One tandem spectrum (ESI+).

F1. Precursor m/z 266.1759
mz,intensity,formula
266.1760,100,precursor
248.1649,35,C15H22NO2+ (H2O lost)
248.0925,12,
220.1701,11,C14H22NO+ (CH2O2 lost)
248.1274,5,
220.0978,5,
213.1120,4,
206.1546,3,C13H20NO+ (C2H4O2 lost)
175.0970,3,
231.1232,3,
Identity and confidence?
Likely formula C15H23NO3 ([M+H]+, ion C15H24NO3+). Retention time: 3.2 min.

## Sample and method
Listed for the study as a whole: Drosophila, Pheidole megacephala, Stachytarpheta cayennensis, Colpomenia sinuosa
Mass spectrometer: Q Exactive
This injection: material: seawater dissolved organic matter; latitude and longitude as deposited: 21.65 N, 158.07 W; extract: methanol (100%); method: C18 reverse phase, positive mode, Q Exactive
Title: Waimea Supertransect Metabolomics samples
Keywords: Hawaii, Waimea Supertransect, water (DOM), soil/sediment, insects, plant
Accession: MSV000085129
